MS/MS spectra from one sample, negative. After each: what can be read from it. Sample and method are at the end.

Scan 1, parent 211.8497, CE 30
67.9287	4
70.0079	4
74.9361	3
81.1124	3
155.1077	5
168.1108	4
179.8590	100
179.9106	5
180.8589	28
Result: Likely inorganic or metal-containing ion. Confidence 0.65. RT 1.1 min.

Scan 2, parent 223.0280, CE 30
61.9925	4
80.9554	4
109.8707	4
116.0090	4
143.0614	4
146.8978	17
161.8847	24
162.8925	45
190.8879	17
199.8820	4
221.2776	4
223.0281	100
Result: Likely inorganic or metal-containing ion. Confidence 0.80. The spectrum may be mixed. RT 1.1 min.

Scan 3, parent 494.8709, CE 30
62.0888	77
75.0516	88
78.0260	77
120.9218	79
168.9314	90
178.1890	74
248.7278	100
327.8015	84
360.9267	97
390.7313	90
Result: Likely inorganic or metal-containing ion. Confidence 0.65. RT 1.0 min.

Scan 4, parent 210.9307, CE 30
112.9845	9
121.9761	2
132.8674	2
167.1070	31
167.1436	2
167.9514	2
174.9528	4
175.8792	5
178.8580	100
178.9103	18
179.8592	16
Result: Likely inorganic or metal-containing ion. Confidence 0.65. The spectrum may be mixed. RT 1.1 min.

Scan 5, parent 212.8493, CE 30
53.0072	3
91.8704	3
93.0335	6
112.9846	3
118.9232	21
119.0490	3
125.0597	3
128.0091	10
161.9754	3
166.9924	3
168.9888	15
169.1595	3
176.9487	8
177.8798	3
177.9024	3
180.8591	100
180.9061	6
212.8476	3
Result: Likely inorganic or metal-containing ion. Confidence 0.80. The spectrum may be mixed. RT 1.0 min.

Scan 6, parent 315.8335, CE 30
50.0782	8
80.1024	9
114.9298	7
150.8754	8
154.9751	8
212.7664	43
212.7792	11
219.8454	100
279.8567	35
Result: Likely inorganic or metal-containing ion. Confidence 0.65. RT 1.1 min.

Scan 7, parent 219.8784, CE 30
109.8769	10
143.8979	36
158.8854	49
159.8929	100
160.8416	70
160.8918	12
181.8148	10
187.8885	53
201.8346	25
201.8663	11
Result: Likely inorganic or metal-containing ion. Confidence 0.80. The spectrum may be mixed. RT 1.0 min.

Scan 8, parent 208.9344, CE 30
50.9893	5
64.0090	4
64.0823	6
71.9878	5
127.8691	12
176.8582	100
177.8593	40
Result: Likely inorganic or metal-containing ion. Confidence 0.65. The spectrum may be mixed. RT 1.0 min.

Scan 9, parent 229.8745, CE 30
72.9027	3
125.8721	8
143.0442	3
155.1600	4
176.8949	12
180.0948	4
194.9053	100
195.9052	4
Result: Likely inorganic or metal-containing ion. Confidence 0.65. RT 1.0 min.

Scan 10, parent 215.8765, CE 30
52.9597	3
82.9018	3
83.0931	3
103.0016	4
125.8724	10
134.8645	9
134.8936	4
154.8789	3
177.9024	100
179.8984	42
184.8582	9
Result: Likely inorganic or metal-containing ion. Confidence 0.65. RT 1.0 min.

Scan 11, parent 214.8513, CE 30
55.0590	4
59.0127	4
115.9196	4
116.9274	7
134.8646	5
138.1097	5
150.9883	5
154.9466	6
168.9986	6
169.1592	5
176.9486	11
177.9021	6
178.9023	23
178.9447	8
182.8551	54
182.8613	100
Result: Likely inorganic or metal-containing ion. Confidence 0.80. The spectrum may be mixed. RT 1.1 min.

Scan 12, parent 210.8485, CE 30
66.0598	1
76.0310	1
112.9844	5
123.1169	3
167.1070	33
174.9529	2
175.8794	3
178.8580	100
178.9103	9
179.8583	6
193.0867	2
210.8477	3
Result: Likely inorganic or metal-containing ion. Confidence 0.80. The spectrum may be mixed. RT 1.0 min.

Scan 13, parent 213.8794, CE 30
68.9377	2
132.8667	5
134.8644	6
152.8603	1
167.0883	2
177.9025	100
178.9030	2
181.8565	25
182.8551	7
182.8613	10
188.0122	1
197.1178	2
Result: Likely inorganic or metal-containing ion. Confidence 0.65. RT 1.0 min.

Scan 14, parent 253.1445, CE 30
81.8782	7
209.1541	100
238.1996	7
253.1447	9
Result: Ion formula probably C14H21O4-. Confidence 0.89. RT 1.1 min.
Annotated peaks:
209.1541 = C13H21O2- (CO2 lost)
253.1447 = precursor

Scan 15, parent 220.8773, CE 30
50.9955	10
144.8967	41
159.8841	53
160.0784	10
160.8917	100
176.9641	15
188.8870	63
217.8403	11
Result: Likely inorganic or metal-containing ion. Confidence 0.80. The spectrum may be mixed. RT 1.0 min.

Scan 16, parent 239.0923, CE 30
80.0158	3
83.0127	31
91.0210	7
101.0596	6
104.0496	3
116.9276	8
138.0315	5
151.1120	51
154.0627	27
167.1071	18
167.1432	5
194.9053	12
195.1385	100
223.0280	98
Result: Composition C12H15O5-; not identified further. A better scan would help confirm this. Some main peaks are unassigned, so the spectrum may be mixed. The spectrum may be mixed. RT 1.1 min.

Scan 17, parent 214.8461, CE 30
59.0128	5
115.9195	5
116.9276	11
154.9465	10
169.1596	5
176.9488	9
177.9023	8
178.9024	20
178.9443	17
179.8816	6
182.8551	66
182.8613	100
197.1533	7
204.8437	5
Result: Likely inorganic or metal-containing ion. Confidence 0.65. The spectrum may be mixed. RT 1.1 min.

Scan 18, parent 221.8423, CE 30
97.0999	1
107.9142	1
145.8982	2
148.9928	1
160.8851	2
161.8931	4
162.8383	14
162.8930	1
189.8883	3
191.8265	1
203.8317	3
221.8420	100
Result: Likely inorganic or metal-containing ion. Confidence 0.80. The spectrum may be mixed. RT 1.1 min.

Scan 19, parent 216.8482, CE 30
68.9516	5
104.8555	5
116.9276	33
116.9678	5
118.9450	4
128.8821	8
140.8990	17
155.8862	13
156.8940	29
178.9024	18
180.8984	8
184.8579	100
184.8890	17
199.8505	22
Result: Likely inorganic or metal-containing ion. Confidence 0.80. The spectrum may be mixed. RT 1.1 min.

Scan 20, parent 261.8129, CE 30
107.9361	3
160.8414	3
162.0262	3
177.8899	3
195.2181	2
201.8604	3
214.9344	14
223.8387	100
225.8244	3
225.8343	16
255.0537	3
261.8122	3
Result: Likely inorganic or metal-containing ion. Confidence 0.65. RT 1.1 min.

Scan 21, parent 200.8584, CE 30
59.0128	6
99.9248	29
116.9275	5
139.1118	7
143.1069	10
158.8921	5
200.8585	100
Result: Likely inorganic or metal-containing ion. Confidence 0.80. The spectrum may be mixed. RT 1.0 min.

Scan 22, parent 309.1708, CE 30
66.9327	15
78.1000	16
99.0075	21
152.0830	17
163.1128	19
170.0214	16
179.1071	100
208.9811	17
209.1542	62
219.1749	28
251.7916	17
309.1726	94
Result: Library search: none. Formula candidates: C17H25O5- (56% of fragment height). The first would be C17H26O5 as [M-H]-. If C17H25O5-: peaks explained: 219.1749 C15H23O-, 209.1542 C13H21O2-, 179.1071 C11H15O2-, 163.1128 C11H15O-. Losses from the precursor: C6H10O4 to 163.1128. RT 1.1 min.

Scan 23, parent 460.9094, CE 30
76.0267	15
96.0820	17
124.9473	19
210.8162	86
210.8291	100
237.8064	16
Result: Likely inorganic or metal-containing ion. Confidence 0.65. RT 1.1 min.

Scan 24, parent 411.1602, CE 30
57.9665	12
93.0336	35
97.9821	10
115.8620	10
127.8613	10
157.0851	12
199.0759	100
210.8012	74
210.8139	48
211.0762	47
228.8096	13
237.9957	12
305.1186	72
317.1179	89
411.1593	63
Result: Ion C27H23O4-, likely [M-H]- of C27H24O4; structure open. Confidence 0.74. RT 1.1 min.
Annotated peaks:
93.0336 = C6H5O-
199.0759 = C13H11O2-
211.0762 = C14H11O2-
305.1186 = C20H17O3- (C7H6O lost)
317.1179 = C21H17O3- (C6H6O lost)
411.1593 = precursor
Possible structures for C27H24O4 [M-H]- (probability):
Oc1ccccc1Cc1cccc(Cc2cccc(Cc3ccccc3O)c2O)c1O: 0.46
Oc1ccc(Cc2cccc(Cc3cccc(Cc4ccc(O)cc4)c3O)c2O)cc1: 0.04
not listed: 0.50

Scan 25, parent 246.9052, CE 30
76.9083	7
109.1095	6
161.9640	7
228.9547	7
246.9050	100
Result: Likely inorganic or metal-containing ion. Confidence 0.65. RT 1.0 min.

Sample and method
Mass spectrometer: Thermo Q Exactive HF-X Orbitrap
Method: reversed phase C30, polarity switching
Run type: pooled QC
Run details: chromatography: Reversed phase; Thermo Accucore C30 (150 x 2.1 mm, 2.6 µm); sample source: Plasma VLDL Fraction; sec fraction: QC Pool; material: Blood (plasma)
Dataset: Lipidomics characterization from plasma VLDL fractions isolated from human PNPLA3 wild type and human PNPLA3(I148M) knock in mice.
